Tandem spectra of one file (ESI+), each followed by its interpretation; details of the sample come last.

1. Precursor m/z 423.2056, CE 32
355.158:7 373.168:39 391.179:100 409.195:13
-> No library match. Formula candidates: C19H35O8S+, score 0.12. Neutral losses: CH4O to 391.179. RT 10.7 min.

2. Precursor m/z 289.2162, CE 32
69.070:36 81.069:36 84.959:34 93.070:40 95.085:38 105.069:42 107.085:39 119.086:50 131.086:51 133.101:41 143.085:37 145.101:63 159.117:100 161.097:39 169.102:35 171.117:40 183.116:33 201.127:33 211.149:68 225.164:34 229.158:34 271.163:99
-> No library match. No confident formula. Fragments with one fitting formula: 171.117 C13H15+, 159.117 C12H15+, 131.086 C10H11+, 119.086 C9H11+, 105.069 C8H9+, 95.085 C7H11+, 93.070 C7H9+, 69.070 C5H9+. The spectrum may be mixed. RT 10.7 min.

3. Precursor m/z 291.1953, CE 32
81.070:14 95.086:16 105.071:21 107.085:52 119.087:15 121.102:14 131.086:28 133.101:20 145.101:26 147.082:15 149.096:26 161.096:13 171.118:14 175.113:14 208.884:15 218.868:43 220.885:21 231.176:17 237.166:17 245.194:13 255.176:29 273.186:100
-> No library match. No confident formula. Neutral losses: H2O to 273.186. Fragments with one fitting formula: 149.096 C10H13O+, 145.101 C11H13+, 133.101 C10H13+, 131.086 C10H11+, 107.085 C8H11+, 105.071 C8H9+, 81.070 C6H9+. RT 10.7 min.

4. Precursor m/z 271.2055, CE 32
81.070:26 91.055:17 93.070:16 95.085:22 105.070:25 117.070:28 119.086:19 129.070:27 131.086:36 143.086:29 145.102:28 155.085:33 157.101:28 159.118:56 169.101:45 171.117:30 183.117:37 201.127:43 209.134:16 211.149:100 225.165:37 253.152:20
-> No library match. Formula candidates: C19H27O+, score 0.91. Under C19H27O+: fragment formulas: 211.149 C16H19+, 209.134 C16H17+, 201.127 C14H17O+, 183.117 C14H15+, 171.117 C13H15+, 169.101 C13H13+, 159.118 C12H15+, 157.101 C12H13+, 155.085 C12H11+, 145.102 C11H13+, 143.086 C11H11+, 131.086 C10H11+, 129.070 C10H9+, 119.086 C9H11+, 117.070 C9H9+, 105.070 C8H9+, 95.085 C7H11+, 93.070 C7H9+, 91.055 C7H7+, 81.070 C6H9+. The spectrum may be mixed. RT 10.7 min.

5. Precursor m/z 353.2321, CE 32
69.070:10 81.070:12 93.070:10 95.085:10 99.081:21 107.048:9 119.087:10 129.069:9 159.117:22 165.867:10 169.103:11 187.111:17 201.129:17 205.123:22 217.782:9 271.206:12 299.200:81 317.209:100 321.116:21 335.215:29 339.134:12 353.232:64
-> Ion formula C20H33O5+; adduct and structure open. A better scan would help confirm this. RT 10.7 min.

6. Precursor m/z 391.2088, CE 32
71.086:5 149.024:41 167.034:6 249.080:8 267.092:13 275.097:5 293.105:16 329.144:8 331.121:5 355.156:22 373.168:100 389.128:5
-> Tentative composition C20H32NaO6+. A better scan would help confirm this. The spectrum may be mixed. RT 10.7 min.

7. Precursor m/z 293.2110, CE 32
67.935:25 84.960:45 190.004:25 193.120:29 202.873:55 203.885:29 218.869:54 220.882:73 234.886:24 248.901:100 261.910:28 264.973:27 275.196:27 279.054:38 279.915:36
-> Ion formula C18H29O3+; adduct and structure open. A better scan would help confirm this. Much of the strong signal is not assigned to this ion. The spectrum may be mixed. RT 10.7 min.

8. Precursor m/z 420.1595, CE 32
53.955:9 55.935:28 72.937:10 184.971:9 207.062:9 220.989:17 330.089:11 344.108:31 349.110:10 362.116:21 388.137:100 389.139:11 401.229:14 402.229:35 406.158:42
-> Probably not a sample metabolite as such: iron adduct ion, FeC18H35NO4Cl+. A better scan would help confirm this. Estimated probability 0.78. RT 10.7 min.

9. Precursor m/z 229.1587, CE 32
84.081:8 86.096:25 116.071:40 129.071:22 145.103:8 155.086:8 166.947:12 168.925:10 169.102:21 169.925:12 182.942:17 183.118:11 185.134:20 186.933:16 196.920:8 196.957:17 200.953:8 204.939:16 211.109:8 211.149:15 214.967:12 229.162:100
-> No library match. No confident formula. Neutral losses: H2O to 211.149. Fragments with one fitting formula: 155.086 C12H11+, 129.071 C10H9+. The spectrum may be mixed. RT 10.7 min.

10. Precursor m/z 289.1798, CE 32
79.054:17[C6H7+] 81.070:22[C6H9+] 95.086:34[C7H11+] 105.070:27[C8H9+] 107.086:30[C8H11+] 117.070:18[C9H9+] 119.086:22[C9H11+] 131.086:26[C10H11+] 133.101:16[C10H13+] 145.101:26[C11H13+] 147.080:21[C10H11O+] 159.117:24[C12H15+] 169.101:19[C13H13+] 171.117:20[C13H15+] 183.117:16[C14H15+] 211.148:49[C16H19+] 225.164:24[C17H21+] 229.159:41[C16H21O+] 243.175:17[C17H23O+] 253.159:21[C18H21O+] 271.167:82 289.180:100[C18H25O3+ (precursor)]
-> Ion formula C18H25O3+; adduct and structure open. Estimated probability 0.99. RT 10.8 min.

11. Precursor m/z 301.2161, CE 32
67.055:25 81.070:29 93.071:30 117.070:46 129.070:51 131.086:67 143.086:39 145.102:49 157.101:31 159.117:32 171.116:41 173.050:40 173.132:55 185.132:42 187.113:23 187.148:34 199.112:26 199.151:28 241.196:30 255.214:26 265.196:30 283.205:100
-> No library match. No confident formula. Neutral losses: H2O to 283.205, 2 H2O to 265.196. Fragments with one fitting formula: 173.132 C13H17+, 159.117 C12H15+, 157.101 C12H13+, 145.102 C11H13+, 129.070 C10H9+, 117.070 C9H9+, 93.071 C7H9+, 81.070 C6H9+, 67.055 C5H7+. RT 10.7 min.

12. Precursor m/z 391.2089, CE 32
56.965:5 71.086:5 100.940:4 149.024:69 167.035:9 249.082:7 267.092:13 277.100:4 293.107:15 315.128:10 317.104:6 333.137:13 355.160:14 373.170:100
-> Tentative composition C20H32NaO6+. A better scan would help confirm this. The spectrum may be mixed. RT 10.8 min.

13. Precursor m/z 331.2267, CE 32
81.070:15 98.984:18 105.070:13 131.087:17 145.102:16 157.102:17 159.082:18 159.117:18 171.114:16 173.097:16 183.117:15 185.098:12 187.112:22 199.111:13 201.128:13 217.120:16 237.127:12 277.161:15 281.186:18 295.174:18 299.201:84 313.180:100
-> Ion formula C21H31O3+; adduct and structure open. RT 10.7 min.

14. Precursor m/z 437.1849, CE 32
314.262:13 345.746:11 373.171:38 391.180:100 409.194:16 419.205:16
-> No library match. Formula candidates: C20H29N4O5S+, score 0.09. Neutral losses: CH2O2 to 391.180. RT 10.7 min.

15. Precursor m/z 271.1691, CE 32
67.054:36[C5H7+] 84.960:80 91.054:41[C7H7+] 95.085:35[C7H11+] 105.071:35[C8H9+] 129.070:37[C10H9+] 131.087:89[C10H11+] 133.102:35[C10H13+] 145.102:76[C11H13+] 147.082:35 157.101:46[C12H13+] 159.118:100[C12H15+] 169.101:43[C13H13+] 171.116:44 183.119:36 197.134:51 201.128:67[C14H17O+] 211.150:57 213.164:46[C16H21+] 253.199:66 256.084:45 256.906:36
-> Ion formula C18H23O2+; adduct and structure open. A better scan would help confirm this. Estimated probability 0.98. RT 10.7 min.

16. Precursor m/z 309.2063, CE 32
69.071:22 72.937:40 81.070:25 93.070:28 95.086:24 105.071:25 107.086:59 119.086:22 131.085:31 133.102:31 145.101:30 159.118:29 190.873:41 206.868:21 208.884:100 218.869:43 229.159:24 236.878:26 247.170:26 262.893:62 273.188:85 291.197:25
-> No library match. No confident formula. Neutral losses: H2O to 291.197. Fragments with one fitting formula: 145.101 C11H13+, 131.085 C10H11+, 119.086 C9H11+, 107.086 C8H11+, 105.071 C8H9+, 95.086 C7H11+, 93.070 C7H9+, 81.070 C6H9+, 69.071 C5H9+. RT 10.7 min.

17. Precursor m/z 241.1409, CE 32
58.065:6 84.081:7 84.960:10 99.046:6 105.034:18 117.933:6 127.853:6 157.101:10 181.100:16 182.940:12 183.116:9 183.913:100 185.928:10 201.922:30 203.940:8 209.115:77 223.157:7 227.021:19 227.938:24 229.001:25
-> Tentative composition C17H19O+. What was isolated is the M+2 isotope of that ion. RT 10.7 min.

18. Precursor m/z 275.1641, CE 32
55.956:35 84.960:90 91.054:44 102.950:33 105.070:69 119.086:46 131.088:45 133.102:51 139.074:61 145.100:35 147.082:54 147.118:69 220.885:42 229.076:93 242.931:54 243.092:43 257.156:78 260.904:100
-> Ion formula C17H23O3+; adduct and structure open. A better scan would help confirm this. The spectrum may be mixed. RT 10.7 min.

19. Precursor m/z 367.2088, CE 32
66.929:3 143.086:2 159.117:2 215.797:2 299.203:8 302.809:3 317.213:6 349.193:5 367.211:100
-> Tentative composition C18H32NaO6+. Another ion of the same compound would help confirm this. RT 10.7 min.

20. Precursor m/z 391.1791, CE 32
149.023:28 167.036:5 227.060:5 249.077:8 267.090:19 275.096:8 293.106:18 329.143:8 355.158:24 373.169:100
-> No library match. No confident formula. Neutral losses: H2O to 373.169. The spectrum may be mixed. RT 10.7 min.

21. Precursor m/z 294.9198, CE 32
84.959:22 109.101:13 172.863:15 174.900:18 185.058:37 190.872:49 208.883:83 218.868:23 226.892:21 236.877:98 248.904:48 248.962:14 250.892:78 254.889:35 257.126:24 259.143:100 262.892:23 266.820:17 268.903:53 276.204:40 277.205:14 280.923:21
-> Likely inorganic or metal-containing ion. Estimated probability 0.80. The spectrum may be mixed. RT 10.7 min.

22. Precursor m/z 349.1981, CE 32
287.161:1[C16H24NaO3+] 295.170:1 299.201:1 313.178:2 317.210:1 331.188:17[C18H28NaO4+] 349.198:100[C18H30NaO5+ (precursor)]
-> Ion C18H30NaO5+, likely [M+Na]+ of C18H30O5; structure open. Estimated probability 0.77. RT 10.7 min.
Candidates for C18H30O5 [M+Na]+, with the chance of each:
  7% 2,3-Dinor-PGE1, CCCCCC(O)C=CC1C(O)CC(=O)C1CCCCC(=O)O
  5% 16-E1c-PhytoP, CCC(O)C=CC1C(O)CC(=O)C1CCCCCCCC(=O)O
  88% other

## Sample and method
Source: Homo sapiens
MS platform: Thermo Q Exactive HF-X Orbitrap
Preparation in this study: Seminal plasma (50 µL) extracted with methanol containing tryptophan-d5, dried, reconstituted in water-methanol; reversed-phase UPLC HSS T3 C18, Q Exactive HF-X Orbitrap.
Material: seminal plasma
Clinical group: low semen quality
Birth outcome: Live birth
Run details: chromatography: Reversed phase; Acquity UPLC HSS T3 C18 (100 x 2.1mm, 1.8um)
Data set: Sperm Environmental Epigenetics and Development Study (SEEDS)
